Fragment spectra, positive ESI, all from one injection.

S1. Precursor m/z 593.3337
strong (>30%): 345.1804 [C19H25N2O4+] 468.2492 [C26H34N3O5+] 593.3314 [C33H45N4O6+ (precursor)]
medium (5-30%): 81.0704 [C6H9+] 83.0862 [C6H11+] 124.0757 [C7H10NO+] 126.0916 [C7H12NO+] 140.0681 166.0862 [C9H12NO2+] 178.0861 [C10H12NO2+] 180.1021 [C10H14NO2+] 346.1835 469.2513 470.2652 [C26H36N3O5+]
weak (<5%): 55.9910 135.1161 143.8354 262.2746 285.1606 [C17H21N2O2+] 301.1531 327.1698 344.1722 456.1621
[M+H]+ of C33H44N4O6; best candidate, uncertain: Urobilinogen, CCC1=C(C)C(Cc2[nH]c(Cc3[nH]c(CC4NC(=O)C(C)=C4CC)c(C)c3CCC(=O)O)c(CCC(=O)O)c2C)NC1=O. Likely class: Tetrapyrroles and derivatives. Elutes at 3.8 min.
Chance of each structure for C33H44N4O6 [M+H]+: Urobilinogen, CCC1=C(C)C(Cc2[nH]c(Cc3[nH]c(CC4NC(=O)C(C)=C4CC)c(C)c3CCC(=O)O)c(CCC(=O)O)c2C)NC1=O, p=0.54 | something else, p=0.46

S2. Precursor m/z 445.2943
strong (>30%): 81.0706 [C6H9+] 95.0861 [C7H11+] 107.0859 [C8H11+] 109.1014 [C8H13+] 121.1013 [C9H13+] 159.1171 [C12H15+] 171.1179 [C13H15+] 409.2738 [C27H37O3+ (loss of 2 H2O)] 427.2889
medium (5-30%): 69.0707 [C5H9+] 79.0077 93.0705 [C7H9+] 99.0809 [C6H11O+] 119.0855 [C9H11+] 127.1121 [C8H15O+] 133.1011 [C10H13+] 135.1170 [C10H15+] 157.1008 [C12H13+] 173.0965 [C12H13O+] 185.1331 [C14H17+] 197.1329 [C15H17+] 223.1475 [C17H19+] 251.1792 [C19H23+] 269.1889
The ion is C27H41O5+. Elutes at 3.8 min.

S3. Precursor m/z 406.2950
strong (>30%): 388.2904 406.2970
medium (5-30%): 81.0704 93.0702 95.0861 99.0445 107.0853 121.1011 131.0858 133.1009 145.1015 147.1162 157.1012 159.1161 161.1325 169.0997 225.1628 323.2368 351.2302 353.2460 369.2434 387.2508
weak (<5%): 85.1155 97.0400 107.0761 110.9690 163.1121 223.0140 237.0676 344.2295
Ion formula probably C24H40NO4+. Elutes at 3.8 min.

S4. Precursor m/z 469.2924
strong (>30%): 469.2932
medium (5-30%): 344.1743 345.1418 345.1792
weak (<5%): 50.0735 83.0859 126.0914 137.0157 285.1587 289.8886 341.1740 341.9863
The ion is C27H42NaO5+. This ion alone may not settle the call. Elutes at 3.8 min.

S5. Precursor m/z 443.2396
strong (>30%): 443.2390 [C24H36NaO6+ (precursor)]
medium (5-30%): 109.1013 [C8H13+] 425.2247
weak (<5%): 50.0322 69.0705 [C5H9+] 81.0700 [C6H9+] 88.9744 93.0699 [C7H9+] 95.0856 [C7H11+] 97.0650 [C6H9O+] 99.0807 [C6H11O+] 107.0850 [C8H11+] 119.0849 [C9H11+] 131.0850 [C10H11+] 132.0762 133.1015 [C10H13+] 135.1163 [C10H15+] 149.0950 150.0918 157.1002 159.1164 [C12H15+] 168.1013 183.1172 [C14H15+] 191.1050 [C10H16NaO2+] 258.9827 327.2261 425.3080 426.2336
Ion formula probably C24H36NaO6+. Elutes at 3.9 min.

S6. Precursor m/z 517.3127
strong (>30%): 517.3131 [C28H46NaO7+ (precursor)]
medium (5-30%): 499.3052 [C28H44NaO6+ (loss of H2O)]
weak (<5%): 102.9134 502.0851
Ion formula probably C28H46NaO7+. Elutes at 3.9 min.
Chance of each structure for C28H46O7 [M+Na]+: makisterone B, CC(CO)C(C)CC(O)C(C)(O)C1CCC2(O)C3=CC(=O)C4CC(O)C(O)CC4(C)C3CCC12C, p=0.12 | CC(C)(O)CCCC(O)C(C)(O)C1CCC2C3=CC(=O)C4CC(O)C(O)CC4(C)C3C(O)CC21C, p=0.06 | COC1CC2C(=O)C=C3C(CCC4(C)C(C(C)(O)C(O)CCC(C)(C)O)CCC34O)C2(C)CC1O, p=0.05 | CC(CC(C)(C)O)C(O)C(C)(O)C1CCC2(O)C3=CC(=O)C4CC(O)C(O)CC4(C)C3CCC12C, p=0.04 | something else, p=0.73

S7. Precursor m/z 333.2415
strong (>30%): 297.1841 315.1943 333.2425 [C21H33O3+ (precursor)]
medium (5-30%): 81.0704 [C6H9+] 85.0653 [C5H9O+] 93.0705 [C7H9+] 95.0858 [C7H11+] 105.0701 [C8H9+] 107.0857 [C8H11+] 119.0859 [C9H11+] 121.1015 [C9H13+] 131.0855 [C10H11+] 133.1011 [C10H13+] 139.0754 [C8H11O2+] 145.1011 [C11H13+] 147.1166 [C11H15+] 155.0851 [C12H11+] 157.1012 [C12H13+] 159.1171 [C12H15+] 163.1120 [C11H15O+] 171.1162 [C13H15+] 175.1128 [C12H15O+] 195.1172 211.1473 223.1472 239.1785 241.1954 [C18H25+ (loss of C3H8O3)] 251.1796 [C19H23+ (loss of C2H10O3)] 269.1890 271.1682 285.1837 287.2002 [C19H27O2+ (loss of C2H6O)] 297.2186 303.1955 [C19H27O3+ (loss of C2H6)] 315.1588 316.1979
Ion formula probably C21H33O3+. A better scan would help confirm this. Elutes at 3.9 min.
Chance of each structure: Alfaxalone, CC(=O)C1CCC2C3CCC4CC(O)CCC4(C)C3C(=O)CC12C as [M+H]+, p=0.20 | Pregnanetriolone, CC(O)C1(O)CCC2C3CCC4CC(O)CCC4(C)C3C(=O)CC21C as [M+H-H2O]+, p=0.10 | Tetrahydrocorticosterone, CC12CC(O)C3C(CCC4CC(O)CCC43C)C1CCC2C(=O)CO as [M+H-H2O]+, p=0.10 | 21-Hydroxypregnenolone, CC12CCC(O)CC1=CCC1C2CCC2(C)C(C(=O)CO)CCC12 as [M+H]+, p=0.10 | something else, p=0.50

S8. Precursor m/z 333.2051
strong (>30%): 251.1792 [C19H23+ (loss of CH6O4)] 269.1899 [C19H25O+ (loss of CH2O2 + H2O)] 297.1848 [C20H25O2+ (loss of 2 H2O)] 315.1946 333.2058 [C20H29O4+ (precursor)]
medium (5-30%): 81.0703 [C6H9+] 93.0704 [C7H9+] 95.0859 [C7H11+] 105.0703 [C8H9+] 107.0857 [C8H11+] 119.0857 [C9H11+] 121.1014 [C9H13+] 123.0805 [C8H11O+] 131.0856 [C10H11+] 133.1010 [C10H13+] 139.0751 [C8H11O2+] 143.0857 [C11H11+] 145.1011 [C11H13+] 147.1165 [C11H15+] 155.0858 [C12H11+] 157.1008 [C12H13+] 159.1169 [C12H15+] 171.1167 [C13H15+] 175.1120 [C12H15O+] 209.1322 211.1483 [C16H19+] 241.1946 [C18H25+ (loss of C2H4O4)] 261.1646 [C20H21+ (loss of H8O4)] 271.1684 273.1854 [C18H25O2+ (loss of C2H4O2)] 279.1744 [C20H23O+ (loss of 3 H2O)] 285.1855 [C19H25O2+ (loss of CH4O2)] 287.2007 [C19H27O2+ (loss of CH2O2)] 297.2207 303.1963 [C19H27O3+ (loss of CH2O)] 316.1988
Likely formula C20H28O4 ([M+H]+, ion C20H29O4+). Elutes at 3.9 min.

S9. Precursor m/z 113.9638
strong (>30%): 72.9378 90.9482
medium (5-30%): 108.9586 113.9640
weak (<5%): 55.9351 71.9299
Likely iron adduct ion: FeC2H4NO+. Elutes at 3.9 min.

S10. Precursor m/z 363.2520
strong (>30%): 253.1947 [C19H25+] 327.2311 [C22H31O2+ (loss of 2 H2O)] 345.2051
medium (5-30%): 81.0704 [C6H9+] 93.0703 [C7H9+] 95.0860 [C7H11+] 105.0701 [C8H9+] 107.0855 [C8H11+] 109.1017 [C8H13+] 119.0855 [C9H11+] 121.1014 [C9H13+] 131.0854 [C10H11+] 133.1014 [C10H13+] 145.1011 [C11H13+] 147.1169 [C11H15+] 157.1004 [C12H13+] 159.1165 [C12H15+] 161.1319 [C12H17+] 171.1169 [C13H15+] 173.1323 [C13H17+] 185.1331 [C14H17+] 209.1318 211.1480 236.1255 247.1310 249.1658 261.1478 [C16H21O3+] 271.2061 [C19H27O+ (loss of C3H8O3)] 281.2262 [C21H29+ (loss of CH6O4)] 287.1639 299.2015 [C20H27O2+ (loss of C2H8O2)] 299.2355 309.2213 [C22H29O+ (loss of 3 H2O)] 328.2368 345.2419 [C22H33O3+ (loss of H2O)] 346.2068
Likely formula C22H34O4 ([M+H]+, ion C22H35O4+). Likely class: Steroids and steroid derivatives. Elutes at 4.0 min.

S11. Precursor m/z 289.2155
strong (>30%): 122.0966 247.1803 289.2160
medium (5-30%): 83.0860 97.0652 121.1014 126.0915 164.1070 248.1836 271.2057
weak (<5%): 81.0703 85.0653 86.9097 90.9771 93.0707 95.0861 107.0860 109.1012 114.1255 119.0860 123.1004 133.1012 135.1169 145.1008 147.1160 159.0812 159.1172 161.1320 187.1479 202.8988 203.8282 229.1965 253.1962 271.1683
Ion formula probably C19H29O2+. A better scan would help confirm this. Much of the strong signal is not assigned to this ion. Elutes at 4.1 min.

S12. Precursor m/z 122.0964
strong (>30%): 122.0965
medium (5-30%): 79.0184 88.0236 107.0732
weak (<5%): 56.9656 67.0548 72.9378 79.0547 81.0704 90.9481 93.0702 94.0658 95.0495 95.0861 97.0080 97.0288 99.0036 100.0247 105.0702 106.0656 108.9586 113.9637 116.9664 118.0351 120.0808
The ion is C8H12N+. Elutes at 4.1 min.

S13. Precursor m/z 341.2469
strong (>30%): 341.2471 [C23H33O2+ (precursor)]
medium (5-30%): 81.0707 [C6H9+] 93.0704 [C7H9+] 95.0859 [C7H11+] 105.0701 [C8H9+] 107.0857 [C8H11+] 109.1016 [C8H13+] 119.0855 [C9H11+] 121.1012 [C9H13+] 131.0859 [C10H11+] 133.1010 [C10H13+] 135.1170 [C10H15+] 145.1012 [C11H13+] 147.1167 [C11H15+] 159.1168 [C12H15+] 161.1324 [C12H17+] 171.1170 [C13H15+] 173.1327 [C13H17+] 175.1478 [C13H19+] 185.1323 [C14H17+] 199.1479 [C15H19+] 213.1635 [C16H21+] 281.2263 [C21H29+ (loss of C2H4O2)] 305.2257 [C23H29+ (loss of 2 H2O)] 323.2359
weak (<5%): 69.0706 [C5H9+] 143.0854 [C11H11+] 149.1327 [C11H17+] 157.1011 [C12H13+] 167.1062 [C10H15O2+] 179.1067 [C11H15O2+] 187.1479 [C14H19+] 193.1232 [C12H17O2+] 197.1326 [C15H17+] 225.1628 254.2016
Likely formula C23H36O4 ([M+H-2H2O]+, ion C23H33O2+). Likely class: Steroids and steroid derivatives. Elutes at 4.1 min.
Chance of each structure for C23H36O4 [M+H-2H2O]+: CC(CC(=O)O)C1CCC2C3C=CC4CC(O)CCC4(C)C3CC(O)C12C, p=0.08 | CC(CC(=O)O)C1C=CC2C3C(O)CC4CC(O)CCC4(C)C3CCC12C (in silico), p=0.03 | something else, p=0.89

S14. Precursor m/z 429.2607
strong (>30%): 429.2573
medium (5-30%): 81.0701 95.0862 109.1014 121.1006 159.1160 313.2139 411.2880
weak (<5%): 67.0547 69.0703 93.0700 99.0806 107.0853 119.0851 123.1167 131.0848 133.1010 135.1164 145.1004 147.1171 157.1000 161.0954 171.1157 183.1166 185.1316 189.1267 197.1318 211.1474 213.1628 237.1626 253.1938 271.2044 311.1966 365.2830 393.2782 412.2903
Low-mass fragments fit 147.1171 C11H15+, 135.1164 C10H15+, 133.1010 C10H13+, 123.1167 C9H15+, 119.0851 C9H11+, 109.1014 C8H13+, 107.0853 C8H11+, 99.0806 C6H11O+, 95.0862 C7H11+, 93.0700 C7H9+, 81.0701 C6H9+, 69.0703 C5H9+, 67.0547 C5H7+. Elutes at 4.1 min.

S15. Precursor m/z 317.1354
strong (>30%): 299.1255 [C16H20NaO4+ (loss of H2O)] 317.1360 [C16H22NaO5+ (precursor)]
medium (5-30%): 81.0704 [C6H9+] 95.0861 [C7H11+] 107.0859 [C8H11+] 109.1013 [C8H13+] 121.1012 [C9H13+] 133.1011 [C10H13+] 135.1164 [C10H15+] 147.1167 [C11H15+] 161.1325 [C12H17+] 187.1483 [C14H19+] 281.2260 299.2006 299.2367
weak (<5%): 69.0705 [C5H9+] 82.0157 86.9887 93.0705 [C7H9+] 105.0697 [C8H9+] 108.0470 119.0858 [C9H11+] 145.1013 [C11H13+] 159.1161 [C12H15+] 163.1482 [C12H19+] 173.1323 [C13H17+] 199.1474 [C15H19+] 242.1987 299.1605
Likely formula C16H22O5 ([M+Na]+, ion C16H22NaO5+). Elutes at 4.2 min.

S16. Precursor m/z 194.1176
strong (>30%): 135.0441 [C8H7O2+ (loss of C3H9N)] 194.1172 [C11H16NO2+ (precursor)]
medium (5-30%): 58.0659 [C3H8N+] 81.0703 [C6H9+] 133.1008 [C10H13+ (loss of CH3NO2)] 147.1168 148.1199 149.0961 [C10H13O+ (loss of CH3NO)] 157.1015 175.1116 176.1151
weak (<5%): 67.0548 [C5H7+] 79.0548 [C6H7+] 84.9601 90.0670 91.0549 [C7H7+] 93.0702 [C7H9+] 95.0494 [C6H7O+ (loss of C5H9NO)] 97.0651 [C6H9O+ (loss of C5H7NO)] 105.0702 [C8H9+ (loss of C3H7NO2)] 107.0493 [C7H7O+ (loss of C4H9NO)] 119.0854 [C9H11+ (loss of C2H5NO2)] 129.0694 [C10H9+ (loss of CH7NO2)] 131.0853 [C10H11+ (loss of CH5NO2)] 135.1169 [C10H15+ (loss of CHNO2)] 136.0474 147.0791 158.1042 165.1268 189.0440
Likely formula C11H16NO2 ([M]+, ion C11H16NO2+). Elutes at 4.2 min.
Chance of each structure: (3-carboxyphenyl)methyl-trimethylazanium, C[N+](C)(C)Cc1cccc(C(=O)O)c1 as [M]+, p=0.45 | (4-carboxyphenyl)methyl-trimethylazanium, C[N+](C)(C)Cc1ccc(C(=O)O)cc1 as [M]+, p=0.14 | 1,3-Benzodioxolylbutanamine, CCC(N)Cc1ccc2c(c1)OCO2 as [M+H]+, p=0.04 | C[N+](C)(C)Cc1ccccc1C(=O)O as [M]+ (in silico), p=0.03 | something else, p=0.34

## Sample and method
Species: Rattus norvegicus
Instrument: Q Exactive
Material: feces
Treatment: control diet
Time: time point 4
Strain: Sprague Dawley
Latitude and longitude as deposited: 42.06 N, 87.67 W
Extract: methanol-water methanol-water (1:1)
Method: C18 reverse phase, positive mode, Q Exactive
Sleep: sleep deprivation
Study: ONR Primary - Stool and Plasma
